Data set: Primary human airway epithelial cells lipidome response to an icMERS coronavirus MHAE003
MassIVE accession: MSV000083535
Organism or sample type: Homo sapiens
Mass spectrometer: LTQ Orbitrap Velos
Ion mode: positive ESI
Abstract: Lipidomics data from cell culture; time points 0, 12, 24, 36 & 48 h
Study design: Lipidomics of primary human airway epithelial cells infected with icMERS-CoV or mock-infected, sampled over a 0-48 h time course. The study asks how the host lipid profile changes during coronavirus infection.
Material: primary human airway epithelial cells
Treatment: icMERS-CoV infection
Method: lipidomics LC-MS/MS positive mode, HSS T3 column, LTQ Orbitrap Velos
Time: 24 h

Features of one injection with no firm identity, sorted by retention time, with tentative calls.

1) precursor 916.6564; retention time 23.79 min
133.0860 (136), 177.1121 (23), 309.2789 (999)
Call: [M+NH4]+ of C46H90O16; probably CCCCCCCCC=CCCCCCCCC(=O)OCCOCCOCCOCCOCCOCCOCCOCCOCCOCCOCCOCCOCCOCCO or a near isomer.
Ranked candidates for C46H90O16 [M+NH4]+: 0.73 CCCCCCCCC=CCCCCCCCC(=O)OCCOCCOCCOCCOCCOCCOCCOCCOCCOCCOCCOCCOCCOCCO; 0.27 not listed
Assigned peaks: m/z 133.0860 C6H13O3+; m/z 309.2789 C20H37O2+

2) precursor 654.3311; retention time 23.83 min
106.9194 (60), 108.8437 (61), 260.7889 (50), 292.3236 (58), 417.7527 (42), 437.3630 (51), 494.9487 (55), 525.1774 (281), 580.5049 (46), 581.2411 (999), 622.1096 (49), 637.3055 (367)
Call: Tentative composition C33H54NO8P2+.
Ranked candidates for C33H50O8P2 [M+NH4]+: 0.33 CC(C)(C)c1ccc(OP2(=O)OCC3(CO2)COP(=O)(Oc2ccc(C(C)(C)C)cc2C(C)(C)C)OC3)c(C(C)(C)C)c1; 0.67 not listed
Assigned peaks: m/z 437.3630 C27H49O4+; m/z 525.1774 C25H35O8P2+; m/z 581.2411 C29H43O8P2+ (C4H11N lost); m/z 637.3055 C33H51O8P2+ (NH3 lost)

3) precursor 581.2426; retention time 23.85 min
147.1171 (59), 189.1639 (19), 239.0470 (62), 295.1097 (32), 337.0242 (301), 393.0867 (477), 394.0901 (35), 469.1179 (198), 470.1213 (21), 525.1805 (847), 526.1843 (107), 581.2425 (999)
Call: Neutral losses: C4H8 to 525.1805. Fragments with one fitting formula: 147.1171 C11H15+. Formula: undetermined. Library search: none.

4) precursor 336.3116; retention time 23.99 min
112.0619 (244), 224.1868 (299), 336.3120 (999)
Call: [M+H]+ of C19H37N5; best candidate, uncertain: CC(C)(C)CC(C)(C)Nc1ncnc(NC(C)(C)CC(C)(C)C)n1. Class: Triazines.
Ranked candidates for C19H37N5 [M+H]+: 0.51 CC(C)(C)CC(C)(C)Nc1ncnc(NC(C)(C)CC(C)(C)C)n1; 0.06 2-N,4-N-bis(2-ethylhexyl)-1,3,5-triazine-2,4-diamine, CCCCC(CC)CNc1ncnc(NCC(CC)CCCC)n1; 0.03 CCC(C)(C)C(C)(C)Nc1ncnc(NC(C)(C)C(C)(C)CC)n1; 0.40 not listed
Assigned peaks: m/z 224.1868 C11H22N5+; m/z 336.3120 precursor

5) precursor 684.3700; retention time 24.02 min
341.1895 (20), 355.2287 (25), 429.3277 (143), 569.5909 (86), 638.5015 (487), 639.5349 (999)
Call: Likely siloxane background ion. This scan alone may not settle the call.

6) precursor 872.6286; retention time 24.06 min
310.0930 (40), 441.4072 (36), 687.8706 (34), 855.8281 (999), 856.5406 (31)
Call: Composition C44H90NO15+; not identified further. This scan alone may not settle the call. Some main peaks are unassigned, so the spectrum may be mixed.

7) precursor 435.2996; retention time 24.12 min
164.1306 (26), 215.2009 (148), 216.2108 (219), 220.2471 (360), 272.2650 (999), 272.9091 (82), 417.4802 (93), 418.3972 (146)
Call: Composition C28H39N2O2+; not identified further. This scan alone may not settle the call. Some main peaks are unassigned, so the spectrum may be mixed.

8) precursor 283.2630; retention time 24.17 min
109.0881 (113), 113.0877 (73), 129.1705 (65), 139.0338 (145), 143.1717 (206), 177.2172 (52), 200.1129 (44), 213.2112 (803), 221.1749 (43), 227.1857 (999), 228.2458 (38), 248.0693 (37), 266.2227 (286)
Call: C18H35O2+; most likely C18H34O2 as [M+H]+. No structure assigned. Some main peaks are unassigned, so the spectrum may be mixed.

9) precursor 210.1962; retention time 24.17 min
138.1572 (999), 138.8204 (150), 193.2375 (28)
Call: Composition C12H24N3+; not identified further. This scan alone may not settle the call. Some main peaks are unassigned, so the spectrum may be mixed.

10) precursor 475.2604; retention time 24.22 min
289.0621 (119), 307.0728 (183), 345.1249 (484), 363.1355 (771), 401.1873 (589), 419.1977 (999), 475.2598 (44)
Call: Neutral losses: C4H8 to 419.1977. Formula candidates: C27H40O5P+ 0.49; C29H35N2O4+ 0.09. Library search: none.

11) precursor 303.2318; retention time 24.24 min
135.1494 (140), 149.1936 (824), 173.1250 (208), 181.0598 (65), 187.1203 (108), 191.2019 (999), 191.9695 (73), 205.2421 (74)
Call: Tentative composition C20H31O2+. This scan alone may not settle the call.

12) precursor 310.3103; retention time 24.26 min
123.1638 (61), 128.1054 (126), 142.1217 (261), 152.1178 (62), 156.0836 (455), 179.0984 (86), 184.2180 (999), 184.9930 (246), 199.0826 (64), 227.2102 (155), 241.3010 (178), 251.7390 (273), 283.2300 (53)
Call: Composition C20H40NO+; not identified further. Some main peaks are unassigned, so the spectrum may be mixed.

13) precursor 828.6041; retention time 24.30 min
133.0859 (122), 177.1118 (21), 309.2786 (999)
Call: Tentatively CCCCCCCCC=CCCCCCCCC(=O)OCCOCCOCCOCCOCCOCCOCCOCCOCCOCCOCCOCCO or a related isomer (C42H82O14, [M+NH4]+).
Ranked candidates for C42H82O14 [M+NH4]+: 0.58 CCCCCCCCC=CCCCCCCCC(=O)OCCOCCOCCOCCOCCOCCOCCOCCOCCOCCOCCOCCO; 0.05 CCCCCCCCC=CCCCCCCCC(=O)C(O)COCCOCCOCCOCCOCCOCCOCCOCCOCCOCCOCCO; 0.37 not listed
Assigned peaks: m/z 133.0859 C6H13O3+; m/z 309.2786 C20H37O2+

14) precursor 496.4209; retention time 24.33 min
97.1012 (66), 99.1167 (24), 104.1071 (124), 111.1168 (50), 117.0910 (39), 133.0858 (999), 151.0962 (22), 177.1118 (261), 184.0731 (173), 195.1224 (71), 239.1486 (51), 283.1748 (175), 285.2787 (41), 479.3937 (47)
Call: Tentatively 3,6,9,12,15,18-Hexaoxadotriacontan-1-ol, CCCCCCCCCCCCCCOCCOCCOCCOCCOCCOCCO or a related isomer (C26H54O7, [M+NH4]+). Class: Organooxygen compounds.
Ranked candidates for C26H54O7 [M+NH4]+: 0.41 3,6,9,12,15,18-Hexaoxadotriacontan-1-ol, CCCCCCCCCCCCCCOCCOCCOCCOCCOCCOCCO; 0.07 CCCCCCCCCCCCC(C)OCCOCCOCCOCCOCCOCCO (in silico); 0.52 not listed
Assigned peaks: m/z 97.1012 C7H13+; m/z 111.1168 C8H15+; m/z 195.1224 C8H19O5+; m/z 239.1486 C10H23O6+; m/z 283.1748 C12H27O7+; m/z 479.3937 C26H55O7+ (NH3 lost)

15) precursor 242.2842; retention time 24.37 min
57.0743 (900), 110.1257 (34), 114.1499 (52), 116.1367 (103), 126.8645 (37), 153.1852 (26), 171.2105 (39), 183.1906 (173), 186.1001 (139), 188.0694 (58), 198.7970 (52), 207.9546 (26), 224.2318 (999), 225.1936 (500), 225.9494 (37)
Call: Composition C16H36N+; not identified further. Some main peaks are unassigned, so the spectrum may be mixed.

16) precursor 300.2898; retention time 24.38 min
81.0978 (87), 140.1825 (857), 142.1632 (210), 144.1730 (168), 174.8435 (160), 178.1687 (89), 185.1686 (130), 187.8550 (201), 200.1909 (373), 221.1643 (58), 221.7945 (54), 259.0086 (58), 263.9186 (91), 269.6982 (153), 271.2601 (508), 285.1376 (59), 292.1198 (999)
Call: Composition C18H38NO2+; not identified further. Some main peaks are unassigned, so the spectrum may be mixed.

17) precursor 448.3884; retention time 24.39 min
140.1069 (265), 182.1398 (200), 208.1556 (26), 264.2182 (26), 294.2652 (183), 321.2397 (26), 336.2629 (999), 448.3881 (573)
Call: Formula candidates: C27H50N3O2+ 0.15. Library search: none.

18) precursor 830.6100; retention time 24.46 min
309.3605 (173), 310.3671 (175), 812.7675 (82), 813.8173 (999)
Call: Tentative composition C42H86NO14+. What was isolated is the M+2 isotope of that ion.

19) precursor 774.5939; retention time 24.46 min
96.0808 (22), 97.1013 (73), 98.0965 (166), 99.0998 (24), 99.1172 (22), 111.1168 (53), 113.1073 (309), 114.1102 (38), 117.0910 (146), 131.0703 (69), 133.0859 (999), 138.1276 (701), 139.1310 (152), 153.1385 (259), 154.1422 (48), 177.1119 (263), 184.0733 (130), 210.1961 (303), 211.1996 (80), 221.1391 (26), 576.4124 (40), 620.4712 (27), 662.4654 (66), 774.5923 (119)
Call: Tentative composition C39H84NO13+.
Assigned peaks: m/z 97.1013 C7H13+; m/z 111.1168 C8H15+; m/z 117.0910 C6H13O2+; m/z 131.0703 C6H11O3+; m/z 133.0859 C6H13O3+; m/z 177.1119 C8H17O4+; m/z 184.0733 C9H12O4+•; m/z 774.5923 precursor
